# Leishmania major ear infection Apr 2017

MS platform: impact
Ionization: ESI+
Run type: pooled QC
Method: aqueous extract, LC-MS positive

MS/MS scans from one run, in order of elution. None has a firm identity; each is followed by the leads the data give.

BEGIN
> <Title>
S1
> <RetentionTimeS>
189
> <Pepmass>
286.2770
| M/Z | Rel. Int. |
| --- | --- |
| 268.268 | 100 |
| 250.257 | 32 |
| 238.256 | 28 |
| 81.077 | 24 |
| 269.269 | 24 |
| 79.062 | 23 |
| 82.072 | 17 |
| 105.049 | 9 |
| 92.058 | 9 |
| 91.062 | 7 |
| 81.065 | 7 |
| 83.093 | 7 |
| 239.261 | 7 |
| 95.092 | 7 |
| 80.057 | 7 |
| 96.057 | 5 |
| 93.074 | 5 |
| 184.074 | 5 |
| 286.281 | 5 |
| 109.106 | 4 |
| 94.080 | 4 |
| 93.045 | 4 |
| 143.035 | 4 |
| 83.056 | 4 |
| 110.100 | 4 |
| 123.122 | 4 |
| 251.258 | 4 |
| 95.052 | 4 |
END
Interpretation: Losses from the precursor: H2O to 268.268, 2 H2O to 250.257.

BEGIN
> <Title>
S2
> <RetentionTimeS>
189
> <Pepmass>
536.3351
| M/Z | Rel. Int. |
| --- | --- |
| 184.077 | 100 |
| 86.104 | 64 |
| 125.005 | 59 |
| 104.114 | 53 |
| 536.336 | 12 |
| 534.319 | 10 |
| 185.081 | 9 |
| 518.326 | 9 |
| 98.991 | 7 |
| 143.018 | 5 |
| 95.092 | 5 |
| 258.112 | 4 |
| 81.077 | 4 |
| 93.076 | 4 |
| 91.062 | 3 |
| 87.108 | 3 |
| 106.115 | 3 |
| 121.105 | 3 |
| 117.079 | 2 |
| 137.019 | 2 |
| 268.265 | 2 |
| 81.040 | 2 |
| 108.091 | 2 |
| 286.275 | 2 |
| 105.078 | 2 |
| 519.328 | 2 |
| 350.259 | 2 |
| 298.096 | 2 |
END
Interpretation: Ion formula C26H51NO8P+; adduct and structure open. This ion alone may not settle the call. Much of the strong signal is not assigned to this ion.

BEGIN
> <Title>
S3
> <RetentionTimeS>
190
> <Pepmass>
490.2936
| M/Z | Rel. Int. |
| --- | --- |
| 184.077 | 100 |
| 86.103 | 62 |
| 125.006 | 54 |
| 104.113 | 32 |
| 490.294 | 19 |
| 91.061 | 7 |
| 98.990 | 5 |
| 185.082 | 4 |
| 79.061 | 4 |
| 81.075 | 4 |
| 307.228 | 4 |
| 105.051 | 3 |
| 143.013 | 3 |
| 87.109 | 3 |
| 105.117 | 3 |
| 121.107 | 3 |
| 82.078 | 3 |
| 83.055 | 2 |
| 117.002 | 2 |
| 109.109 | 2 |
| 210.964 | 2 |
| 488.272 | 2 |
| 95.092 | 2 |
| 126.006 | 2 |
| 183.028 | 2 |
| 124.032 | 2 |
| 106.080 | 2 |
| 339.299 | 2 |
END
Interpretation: Ion formula probably C24H45NO7P+. Much of the strong signal is not assigned to this ion.

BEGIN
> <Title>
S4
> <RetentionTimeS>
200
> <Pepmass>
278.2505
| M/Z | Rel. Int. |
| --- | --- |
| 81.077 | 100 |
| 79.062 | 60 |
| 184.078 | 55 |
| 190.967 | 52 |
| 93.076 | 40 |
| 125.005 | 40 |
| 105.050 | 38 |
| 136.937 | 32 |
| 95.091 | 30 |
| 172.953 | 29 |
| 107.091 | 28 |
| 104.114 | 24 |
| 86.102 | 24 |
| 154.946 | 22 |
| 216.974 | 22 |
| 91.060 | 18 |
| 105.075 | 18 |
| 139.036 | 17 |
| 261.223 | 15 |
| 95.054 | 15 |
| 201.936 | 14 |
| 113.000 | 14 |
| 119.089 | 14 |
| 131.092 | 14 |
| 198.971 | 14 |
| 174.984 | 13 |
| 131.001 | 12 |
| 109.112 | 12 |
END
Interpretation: Ion formula probably C18H32NO+. This scan alone may not settle the call. Much of the strong signal is not assigned to this ion.

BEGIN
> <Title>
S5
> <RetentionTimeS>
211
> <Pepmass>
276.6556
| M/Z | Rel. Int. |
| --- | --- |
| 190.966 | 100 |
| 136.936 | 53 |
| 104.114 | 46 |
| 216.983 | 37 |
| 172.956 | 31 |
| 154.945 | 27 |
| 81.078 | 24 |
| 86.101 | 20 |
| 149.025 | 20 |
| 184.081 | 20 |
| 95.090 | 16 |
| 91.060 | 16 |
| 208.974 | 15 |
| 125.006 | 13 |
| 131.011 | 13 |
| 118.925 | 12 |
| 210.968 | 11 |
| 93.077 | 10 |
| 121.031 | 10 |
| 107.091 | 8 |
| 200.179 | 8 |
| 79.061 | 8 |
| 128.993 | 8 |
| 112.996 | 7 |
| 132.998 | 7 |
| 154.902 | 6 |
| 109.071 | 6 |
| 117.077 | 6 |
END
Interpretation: Reads as inorganic or metal-containing ion. This scan alone may not settle the call.

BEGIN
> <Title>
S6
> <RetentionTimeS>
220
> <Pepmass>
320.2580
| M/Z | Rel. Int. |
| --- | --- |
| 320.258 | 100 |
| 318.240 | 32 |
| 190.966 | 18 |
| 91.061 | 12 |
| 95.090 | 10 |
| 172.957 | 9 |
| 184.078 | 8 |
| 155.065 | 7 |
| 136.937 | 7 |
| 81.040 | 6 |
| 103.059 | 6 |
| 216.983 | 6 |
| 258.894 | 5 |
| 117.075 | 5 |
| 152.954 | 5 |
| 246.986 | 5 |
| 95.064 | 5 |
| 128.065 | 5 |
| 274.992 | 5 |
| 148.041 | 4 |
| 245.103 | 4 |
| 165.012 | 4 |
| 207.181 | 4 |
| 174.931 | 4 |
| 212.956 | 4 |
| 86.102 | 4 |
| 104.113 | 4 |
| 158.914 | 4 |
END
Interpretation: Ion formula probably C20H34NO2+. This scan alone may not settle the call.

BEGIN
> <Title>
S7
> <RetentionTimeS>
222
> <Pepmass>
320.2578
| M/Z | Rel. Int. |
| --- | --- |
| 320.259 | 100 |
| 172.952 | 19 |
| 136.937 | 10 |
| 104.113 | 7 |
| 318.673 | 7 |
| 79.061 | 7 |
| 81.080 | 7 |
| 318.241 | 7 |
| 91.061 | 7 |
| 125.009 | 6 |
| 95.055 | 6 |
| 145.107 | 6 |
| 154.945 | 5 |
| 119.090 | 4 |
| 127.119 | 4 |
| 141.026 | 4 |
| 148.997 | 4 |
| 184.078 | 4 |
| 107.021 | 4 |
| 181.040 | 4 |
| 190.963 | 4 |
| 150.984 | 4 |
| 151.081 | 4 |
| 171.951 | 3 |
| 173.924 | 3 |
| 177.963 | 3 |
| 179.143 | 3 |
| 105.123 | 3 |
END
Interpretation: Ion formula probably C20H34NO2+.

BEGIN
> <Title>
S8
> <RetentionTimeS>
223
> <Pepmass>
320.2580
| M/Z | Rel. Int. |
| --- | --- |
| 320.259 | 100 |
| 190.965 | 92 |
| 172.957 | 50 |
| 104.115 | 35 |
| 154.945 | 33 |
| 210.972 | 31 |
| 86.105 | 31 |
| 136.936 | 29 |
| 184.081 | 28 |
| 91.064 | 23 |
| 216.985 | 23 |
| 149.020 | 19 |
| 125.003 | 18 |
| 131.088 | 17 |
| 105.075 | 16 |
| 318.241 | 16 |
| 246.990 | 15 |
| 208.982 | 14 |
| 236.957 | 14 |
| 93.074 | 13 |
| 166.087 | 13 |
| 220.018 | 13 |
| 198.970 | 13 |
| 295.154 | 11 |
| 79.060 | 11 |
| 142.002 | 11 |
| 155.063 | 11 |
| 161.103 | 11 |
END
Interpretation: Ion formula probably C20H34NO2+. Much of the strong signal is not assigned to this ion.

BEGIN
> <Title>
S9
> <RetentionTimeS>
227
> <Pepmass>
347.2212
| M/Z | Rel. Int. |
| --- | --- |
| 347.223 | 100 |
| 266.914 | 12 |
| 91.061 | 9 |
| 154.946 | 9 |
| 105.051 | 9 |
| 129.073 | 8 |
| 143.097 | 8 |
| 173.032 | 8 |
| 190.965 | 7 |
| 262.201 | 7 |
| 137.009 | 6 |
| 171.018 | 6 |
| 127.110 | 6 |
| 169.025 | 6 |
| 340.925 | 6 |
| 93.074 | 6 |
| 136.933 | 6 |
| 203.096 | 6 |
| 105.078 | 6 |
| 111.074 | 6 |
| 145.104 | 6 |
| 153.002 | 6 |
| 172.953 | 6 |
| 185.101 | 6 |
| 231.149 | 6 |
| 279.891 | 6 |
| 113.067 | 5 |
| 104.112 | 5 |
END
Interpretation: Ion formula probably C21H31O4+. This scan alone may not settle the call.

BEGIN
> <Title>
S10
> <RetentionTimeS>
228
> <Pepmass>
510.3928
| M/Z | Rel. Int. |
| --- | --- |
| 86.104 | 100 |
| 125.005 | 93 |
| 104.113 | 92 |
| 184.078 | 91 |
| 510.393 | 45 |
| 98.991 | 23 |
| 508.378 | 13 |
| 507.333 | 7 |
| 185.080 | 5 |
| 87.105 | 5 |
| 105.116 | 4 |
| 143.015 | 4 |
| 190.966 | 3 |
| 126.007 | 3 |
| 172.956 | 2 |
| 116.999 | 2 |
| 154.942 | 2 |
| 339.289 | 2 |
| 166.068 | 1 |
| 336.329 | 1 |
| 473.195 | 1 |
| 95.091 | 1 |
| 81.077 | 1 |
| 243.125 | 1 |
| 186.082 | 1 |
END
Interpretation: Ion formula C26H57NO6P+; adduct and structure open. Much of the strong signal is not assigned to this ion.

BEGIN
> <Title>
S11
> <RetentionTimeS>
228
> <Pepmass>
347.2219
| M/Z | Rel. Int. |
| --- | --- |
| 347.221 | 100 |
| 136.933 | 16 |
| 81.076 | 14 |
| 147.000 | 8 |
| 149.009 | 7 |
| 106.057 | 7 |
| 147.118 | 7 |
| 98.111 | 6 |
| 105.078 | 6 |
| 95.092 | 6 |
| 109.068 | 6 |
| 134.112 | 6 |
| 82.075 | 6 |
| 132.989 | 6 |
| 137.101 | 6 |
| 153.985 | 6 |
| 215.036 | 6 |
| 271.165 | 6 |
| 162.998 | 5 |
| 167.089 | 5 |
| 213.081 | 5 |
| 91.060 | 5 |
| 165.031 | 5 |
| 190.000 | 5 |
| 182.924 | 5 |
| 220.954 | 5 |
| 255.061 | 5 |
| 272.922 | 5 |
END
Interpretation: Ion formula probably C21H31O4+.

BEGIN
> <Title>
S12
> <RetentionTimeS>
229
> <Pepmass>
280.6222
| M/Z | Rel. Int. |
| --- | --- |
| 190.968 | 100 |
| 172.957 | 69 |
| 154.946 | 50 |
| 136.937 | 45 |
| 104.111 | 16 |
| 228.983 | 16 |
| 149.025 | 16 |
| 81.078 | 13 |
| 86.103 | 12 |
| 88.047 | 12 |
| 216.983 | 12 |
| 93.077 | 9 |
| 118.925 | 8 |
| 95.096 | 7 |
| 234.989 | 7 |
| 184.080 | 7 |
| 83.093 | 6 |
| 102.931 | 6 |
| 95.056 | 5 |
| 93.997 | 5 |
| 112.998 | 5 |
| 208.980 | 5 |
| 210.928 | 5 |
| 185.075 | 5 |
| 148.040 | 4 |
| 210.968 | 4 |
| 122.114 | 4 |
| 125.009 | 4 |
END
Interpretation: Reads as inorganic or metal-containing ion.

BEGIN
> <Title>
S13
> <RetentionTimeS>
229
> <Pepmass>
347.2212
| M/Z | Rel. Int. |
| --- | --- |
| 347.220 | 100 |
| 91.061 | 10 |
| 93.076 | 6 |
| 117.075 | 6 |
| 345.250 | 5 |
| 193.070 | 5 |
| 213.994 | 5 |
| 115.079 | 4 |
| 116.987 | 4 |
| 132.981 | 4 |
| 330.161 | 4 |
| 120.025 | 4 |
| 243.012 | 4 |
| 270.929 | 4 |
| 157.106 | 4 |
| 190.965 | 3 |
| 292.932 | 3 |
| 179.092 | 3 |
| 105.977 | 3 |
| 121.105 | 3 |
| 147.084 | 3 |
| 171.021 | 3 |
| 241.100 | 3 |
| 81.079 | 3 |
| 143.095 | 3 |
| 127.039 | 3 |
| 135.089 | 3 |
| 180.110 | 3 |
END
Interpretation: Ion formula probably C21H31O4+. This scan alone may not settle the call.

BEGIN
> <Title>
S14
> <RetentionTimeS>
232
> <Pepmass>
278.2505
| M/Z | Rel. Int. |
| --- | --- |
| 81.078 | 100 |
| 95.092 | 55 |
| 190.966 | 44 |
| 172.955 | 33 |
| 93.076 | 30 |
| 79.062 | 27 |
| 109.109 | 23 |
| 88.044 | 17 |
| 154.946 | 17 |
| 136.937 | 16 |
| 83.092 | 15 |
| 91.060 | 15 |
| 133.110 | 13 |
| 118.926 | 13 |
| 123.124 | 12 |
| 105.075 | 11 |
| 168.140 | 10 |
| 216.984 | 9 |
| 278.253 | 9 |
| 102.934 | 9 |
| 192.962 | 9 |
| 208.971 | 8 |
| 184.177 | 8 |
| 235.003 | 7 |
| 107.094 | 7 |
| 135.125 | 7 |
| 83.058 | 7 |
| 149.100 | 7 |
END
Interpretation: Ion formula probably C18H32NO+. This scan alone may not settle the call. Much of the strong signal is not assigned to this ion.

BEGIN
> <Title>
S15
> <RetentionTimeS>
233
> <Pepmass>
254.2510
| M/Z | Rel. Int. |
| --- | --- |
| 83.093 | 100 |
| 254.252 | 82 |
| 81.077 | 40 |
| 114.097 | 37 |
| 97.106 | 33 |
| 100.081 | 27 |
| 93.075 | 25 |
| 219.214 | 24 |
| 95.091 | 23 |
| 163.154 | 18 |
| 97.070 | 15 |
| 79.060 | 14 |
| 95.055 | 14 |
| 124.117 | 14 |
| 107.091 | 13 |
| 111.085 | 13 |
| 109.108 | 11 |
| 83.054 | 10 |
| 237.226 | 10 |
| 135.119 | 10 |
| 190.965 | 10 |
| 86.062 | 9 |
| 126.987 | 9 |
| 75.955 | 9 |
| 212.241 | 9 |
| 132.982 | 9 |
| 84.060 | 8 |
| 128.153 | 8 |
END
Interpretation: Losses from the precursor: H2O + NH3 to 219.214.

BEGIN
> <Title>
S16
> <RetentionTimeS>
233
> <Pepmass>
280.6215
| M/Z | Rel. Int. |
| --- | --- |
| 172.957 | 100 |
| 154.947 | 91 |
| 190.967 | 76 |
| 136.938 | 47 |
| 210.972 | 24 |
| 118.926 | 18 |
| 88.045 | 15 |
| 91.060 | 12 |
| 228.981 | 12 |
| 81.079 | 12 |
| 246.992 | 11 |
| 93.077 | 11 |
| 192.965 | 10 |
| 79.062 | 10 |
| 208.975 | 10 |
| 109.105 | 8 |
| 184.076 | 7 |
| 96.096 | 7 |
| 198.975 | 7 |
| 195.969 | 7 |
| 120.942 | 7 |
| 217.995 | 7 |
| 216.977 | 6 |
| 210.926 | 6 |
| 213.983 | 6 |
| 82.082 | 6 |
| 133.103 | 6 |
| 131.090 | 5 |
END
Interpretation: Reads as inorganic or metal-containing ion.

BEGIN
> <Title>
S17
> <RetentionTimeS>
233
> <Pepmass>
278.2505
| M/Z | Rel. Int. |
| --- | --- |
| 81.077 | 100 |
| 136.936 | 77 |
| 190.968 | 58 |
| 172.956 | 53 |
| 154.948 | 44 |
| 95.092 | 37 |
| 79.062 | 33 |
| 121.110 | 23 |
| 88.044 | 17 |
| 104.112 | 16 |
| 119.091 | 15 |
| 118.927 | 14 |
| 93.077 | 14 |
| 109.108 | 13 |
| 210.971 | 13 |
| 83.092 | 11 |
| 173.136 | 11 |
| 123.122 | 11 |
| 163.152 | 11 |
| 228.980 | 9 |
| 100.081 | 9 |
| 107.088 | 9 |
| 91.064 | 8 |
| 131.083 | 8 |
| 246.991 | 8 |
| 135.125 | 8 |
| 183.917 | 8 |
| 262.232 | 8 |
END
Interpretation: Ion formula probably C18H32NO+. This scan alone may not settle the call. Much of the strong signal is not assigned to this ion.

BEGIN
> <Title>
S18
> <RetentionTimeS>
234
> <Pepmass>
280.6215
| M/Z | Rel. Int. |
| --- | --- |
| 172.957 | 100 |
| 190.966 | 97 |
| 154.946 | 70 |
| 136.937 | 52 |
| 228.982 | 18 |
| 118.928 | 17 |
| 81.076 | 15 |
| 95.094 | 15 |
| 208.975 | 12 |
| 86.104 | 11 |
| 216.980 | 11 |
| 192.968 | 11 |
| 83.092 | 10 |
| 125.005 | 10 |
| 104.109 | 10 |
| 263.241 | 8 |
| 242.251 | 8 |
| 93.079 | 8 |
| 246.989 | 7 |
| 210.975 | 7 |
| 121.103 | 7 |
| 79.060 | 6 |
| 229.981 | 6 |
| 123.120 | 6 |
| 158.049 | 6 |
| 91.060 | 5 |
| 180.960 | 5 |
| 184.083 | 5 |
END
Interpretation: Reads as inorganic or metal-containing ion.

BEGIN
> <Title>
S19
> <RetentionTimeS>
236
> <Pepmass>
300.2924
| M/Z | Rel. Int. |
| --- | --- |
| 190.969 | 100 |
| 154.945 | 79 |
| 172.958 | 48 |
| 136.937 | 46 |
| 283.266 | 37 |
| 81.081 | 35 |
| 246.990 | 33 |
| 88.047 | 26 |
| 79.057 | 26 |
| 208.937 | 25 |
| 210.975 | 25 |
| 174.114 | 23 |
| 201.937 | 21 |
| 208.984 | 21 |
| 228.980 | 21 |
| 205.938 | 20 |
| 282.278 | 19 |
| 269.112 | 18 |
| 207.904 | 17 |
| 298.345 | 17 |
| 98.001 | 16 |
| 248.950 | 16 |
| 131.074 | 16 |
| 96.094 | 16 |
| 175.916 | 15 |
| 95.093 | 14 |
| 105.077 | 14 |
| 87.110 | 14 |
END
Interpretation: Ion formula probably C18H38NO2+. This spectrum alone may not be enough to confirm it. Much of the strong signal is not assigned to this ion.
